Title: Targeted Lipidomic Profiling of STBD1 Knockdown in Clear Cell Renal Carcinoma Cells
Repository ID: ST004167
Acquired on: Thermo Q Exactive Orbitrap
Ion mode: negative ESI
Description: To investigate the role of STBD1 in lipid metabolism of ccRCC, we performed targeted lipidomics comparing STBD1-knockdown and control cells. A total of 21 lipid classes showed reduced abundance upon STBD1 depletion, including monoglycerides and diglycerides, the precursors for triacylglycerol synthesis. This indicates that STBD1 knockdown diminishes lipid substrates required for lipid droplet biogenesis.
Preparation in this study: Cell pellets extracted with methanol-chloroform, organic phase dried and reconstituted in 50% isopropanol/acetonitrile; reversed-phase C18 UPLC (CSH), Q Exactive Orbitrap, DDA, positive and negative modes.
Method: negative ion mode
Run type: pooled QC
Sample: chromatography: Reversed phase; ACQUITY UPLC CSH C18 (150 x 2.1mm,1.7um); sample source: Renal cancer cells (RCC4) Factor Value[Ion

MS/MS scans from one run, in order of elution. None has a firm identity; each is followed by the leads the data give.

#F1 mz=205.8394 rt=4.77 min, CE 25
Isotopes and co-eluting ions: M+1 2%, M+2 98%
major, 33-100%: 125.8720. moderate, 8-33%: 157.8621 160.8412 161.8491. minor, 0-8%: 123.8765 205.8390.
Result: Reads as inorganic or metal-containing ion. Estimated probability 0.80.

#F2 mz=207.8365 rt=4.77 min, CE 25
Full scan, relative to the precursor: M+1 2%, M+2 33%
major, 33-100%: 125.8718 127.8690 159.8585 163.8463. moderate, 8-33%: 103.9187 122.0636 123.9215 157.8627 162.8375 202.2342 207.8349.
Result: Reads as inorganic or metal-containing ion. Estimated probability 0.80.

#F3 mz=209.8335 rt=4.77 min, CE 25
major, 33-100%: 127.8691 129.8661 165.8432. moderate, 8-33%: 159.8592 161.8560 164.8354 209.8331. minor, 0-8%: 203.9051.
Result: Reads as inorganic or metal-containing ion. Estimated probability 0.80.

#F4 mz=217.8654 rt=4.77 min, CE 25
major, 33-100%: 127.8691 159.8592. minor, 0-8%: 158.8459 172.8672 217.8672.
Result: Reads as inorganic or metal-containing ion. Estimated probability 0.80.

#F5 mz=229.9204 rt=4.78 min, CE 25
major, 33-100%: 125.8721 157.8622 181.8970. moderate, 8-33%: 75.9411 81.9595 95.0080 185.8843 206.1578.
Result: Reads as inorganic or metal-containing ion. Estimated probability 0.80.

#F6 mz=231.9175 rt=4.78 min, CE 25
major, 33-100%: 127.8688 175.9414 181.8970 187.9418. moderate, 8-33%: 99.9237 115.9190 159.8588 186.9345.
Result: Reads as inorganic or metal-containing ion. Estimated probability 0.80. The spectrum may be mixed.

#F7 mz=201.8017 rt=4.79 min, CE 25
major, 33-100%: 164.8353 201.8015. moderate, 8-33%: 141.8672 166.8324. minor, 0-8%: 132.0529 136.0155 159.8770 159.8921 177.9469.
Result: Reads as inorganic or metal-containing ion. Estimated probability 0.80.

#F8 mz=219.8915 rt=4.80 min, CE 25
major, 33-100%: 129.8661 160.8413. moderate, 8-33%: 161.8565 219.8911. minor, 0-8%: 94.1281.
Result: Reads as inorganic or metal-containing ion. Estimated probability 0.80. The spectrum may be mixed.

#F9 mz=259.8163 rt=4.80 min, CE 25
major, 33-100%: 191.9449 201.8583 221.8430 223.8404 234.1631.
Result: Reads as inorganic or metal-containing ion. Estimated probability 0.65.

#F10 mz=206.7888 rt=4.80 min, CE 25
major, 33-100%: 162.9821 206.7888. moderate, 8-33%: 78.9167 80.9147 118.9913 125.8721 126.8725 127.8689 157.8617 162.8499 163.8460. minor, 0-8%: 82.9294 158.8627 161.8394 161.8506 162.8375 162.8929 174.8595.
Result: Reads as inorganic or metal-containing ion. Estimated probability 0.65.

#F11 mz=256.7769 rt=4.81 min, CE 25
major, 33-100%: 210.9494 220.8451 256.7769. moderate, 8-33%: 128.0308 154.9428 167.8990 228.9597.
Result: Reads as inorganic or metal-containing ion. Estimated probability 0.65. The spectrum may be mixed.

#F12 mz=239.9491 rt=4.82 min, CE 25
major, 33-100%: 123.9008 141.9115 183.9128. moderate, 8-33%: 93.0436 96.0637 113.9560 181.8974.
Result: Reads as inorganic or metal-containing ion. Estimated probability 0.80.

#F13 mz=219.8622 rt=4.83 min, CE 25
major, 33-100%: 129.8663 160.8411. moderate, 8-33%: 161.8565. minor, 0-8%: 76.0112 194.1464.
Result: Reads as inorganic or metal-containing ion. Estimated probability 0.80. The spectrum may be mixed.

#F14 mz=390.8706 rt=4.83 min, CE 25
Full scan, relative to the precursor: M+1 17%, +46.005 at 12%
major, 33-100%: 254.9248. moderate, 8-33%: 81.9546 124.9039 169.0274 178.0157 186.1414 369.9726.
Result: Reads as inorganic or metal-containing ion. Estimated probability 0.65.

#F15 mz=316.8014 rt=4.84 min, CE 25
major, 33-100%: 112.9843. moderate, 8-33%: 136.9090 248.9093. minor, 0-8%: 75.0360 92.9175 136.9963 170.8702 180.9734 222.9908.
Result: Reads as inorganic or metal-containing ion. Estimated probability 0.65. The spectrum may be mixed.

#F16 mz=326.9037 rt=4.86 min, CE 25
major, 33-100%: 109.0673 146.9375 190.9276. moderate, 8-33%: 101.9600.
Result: Reads as inorganic or metal-containing ion. Estimated probability 0.65. The spectrum may be mixed.

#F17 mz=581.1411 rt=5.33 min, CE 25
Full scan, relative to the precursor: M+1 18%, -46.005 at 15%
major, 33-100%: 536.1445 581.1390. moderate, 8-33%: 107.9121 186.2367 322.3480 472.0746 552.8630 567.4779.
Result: Ranked ion formulas (unconfirmed): C28H25N2O12-, score 0.22.

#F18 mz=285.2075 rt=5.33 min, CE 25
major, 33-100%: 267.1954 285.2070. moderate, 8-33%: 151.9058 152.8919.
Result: Tentative composition C16H29O4-.

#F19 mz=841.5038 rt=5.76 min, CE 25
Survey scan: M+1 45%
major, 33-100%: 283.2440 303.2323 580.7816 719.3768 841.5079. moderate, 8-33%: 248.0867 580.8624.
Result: Tentative composition C48H74O10P-. A better scan would help confirm this.

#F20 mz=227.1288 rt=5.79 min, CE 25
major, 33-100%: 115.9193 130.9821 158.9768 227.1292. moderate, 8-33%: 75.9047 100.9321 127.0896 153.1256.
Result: Reads as inorganic or metal-containing ion. Estimated probability 0.80. The spectrum may be mixed.

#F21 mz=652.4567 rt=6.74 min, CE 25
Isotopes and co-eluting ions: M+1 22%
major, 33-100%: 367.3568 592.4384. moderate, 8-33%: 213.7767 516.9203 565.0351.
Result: Tentative composition C33H67NO9P-. A better scan would help confirm this.

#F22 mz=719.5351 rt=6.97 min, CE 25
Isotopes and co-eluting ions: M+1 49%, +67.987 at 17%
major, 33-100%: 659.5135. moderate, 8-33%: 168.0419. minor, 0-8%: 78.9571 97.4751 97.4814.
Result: Probably SM 32:1;O2, C37H75N2O6P, as [M+HCOO]-. Estimated probability 0.87.
Peak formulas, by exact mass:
  168.0419 C8H8O4-•
  659.5135 C36H72N2O6P- (loss of C2H4O2)

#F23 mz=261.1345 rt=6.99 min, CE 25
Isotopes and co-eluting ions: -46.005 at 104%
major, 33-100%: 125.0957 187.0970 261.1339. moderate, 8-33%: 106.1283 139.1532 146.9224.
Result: Tentative composition C12H21O6-.

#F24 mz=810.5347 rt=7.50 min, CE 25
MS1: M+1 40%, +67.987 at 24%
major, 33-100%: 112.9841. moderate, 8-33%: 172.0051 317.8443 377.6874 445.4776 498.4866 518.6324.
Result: Tentative composition C42H77NNaO12-. Another ion of the same compound would help confirm this.

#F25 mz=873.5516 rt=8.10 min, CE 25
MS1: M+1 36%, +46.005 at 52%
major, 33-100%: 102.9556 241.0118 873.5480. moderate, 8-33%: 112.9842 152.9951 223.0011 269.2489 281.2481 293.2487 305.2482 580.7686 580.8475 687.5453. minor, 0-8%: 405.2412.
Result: Composition C46H82O13P-; not identified further.
